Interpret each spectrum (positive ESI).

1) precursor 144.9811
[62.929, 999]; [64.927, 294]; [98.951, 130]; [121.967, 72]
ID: Likely inorganic or metal-containing ion. (p = 0.80). Retention time: 680 s.

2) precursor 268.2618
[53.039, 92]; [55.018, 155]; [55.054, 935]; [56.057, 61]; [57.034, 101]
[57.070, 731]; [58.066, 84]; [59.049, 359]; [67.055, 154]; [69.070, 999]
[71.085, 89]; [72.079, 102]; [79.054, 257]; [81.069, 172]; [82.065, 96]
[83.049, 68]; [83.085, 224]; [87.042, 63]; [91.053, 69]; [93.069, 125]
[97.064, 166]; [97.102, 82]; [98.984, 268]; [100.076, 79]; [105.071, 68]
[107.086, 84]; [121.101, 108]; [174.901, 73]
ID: Best ion formula, uncertain: C17H34NO+. (p = 0.88). Retention time: 684 s.
Peak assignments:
  121.101: C9H13+
  107.086: C8H11+
  100.076: C5H10NO+
  97.102: C7H13+
  97.064: C6H9O+
  83.085: C6H11+
  83.049: C5H7O+
  82.065: C5H8N+
  79.054: C6H7+
  71.085: C5H11+
  69.070: C5H9+
  67.055: C5H7+
  59.049: C3H7O+
  58.066: C3H8N+
  57.070: C4H9+
  57.034: C3H5O+
  55.054: C4H7+
  55.018: C3H3O+
  53.039: C4H5+

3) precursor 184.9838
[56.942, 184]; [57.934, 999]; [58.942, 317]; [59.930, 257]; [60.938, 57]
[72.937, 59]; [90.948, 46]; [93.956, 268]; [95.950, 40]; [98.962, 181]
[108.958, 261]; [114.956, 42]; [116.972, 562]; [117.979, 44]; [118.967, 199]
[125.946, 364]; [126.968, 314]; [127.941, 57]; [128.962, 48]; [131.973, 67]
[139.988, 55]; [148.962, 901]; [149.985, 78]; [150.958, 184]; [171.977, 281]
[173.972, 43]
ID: Likely inorganic or metal-containing ion. (p = 0.80). Retention time: 761 s.

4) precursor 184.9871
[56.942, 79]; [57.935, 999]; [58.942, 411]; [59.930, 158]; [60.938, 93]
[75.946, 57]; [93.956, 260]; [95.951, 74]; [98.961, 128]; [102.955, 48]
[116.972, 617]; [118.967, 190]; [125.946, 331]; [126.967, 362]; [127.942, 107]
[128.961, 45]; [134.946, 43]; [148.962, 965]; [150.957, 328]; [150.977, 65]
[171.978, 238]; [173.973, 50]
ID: Likely inorganic or metal-containing ion. (p = 0.80). Retention time: 851 s.

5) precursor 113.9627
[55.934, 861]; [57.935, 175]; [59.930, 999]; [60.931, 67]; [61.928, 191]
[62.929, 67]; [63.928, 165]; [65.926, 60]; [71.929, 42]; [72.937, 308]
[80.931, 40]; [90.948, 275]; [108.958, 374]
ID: Likely inorganic or metal-containing ion. (p = 0.80). Retention time: 897 s.

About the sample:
Organism: Scopalina hapalia
Preparation in this study: Lyophilized sponge extracted with CH2Cl2/CH3OH (1:1), nonpolar lipids removed, fractionated by MPLC; UHPLC-HRMS/MS in positive mode on a Bruker instrument.
Method: UHPLC-HRMS/MS positive mode
Extract: dichloromethane-methanol (1:1) crude extract
Material: marine sponge
Project: Scopalina crude extracts
MassIVE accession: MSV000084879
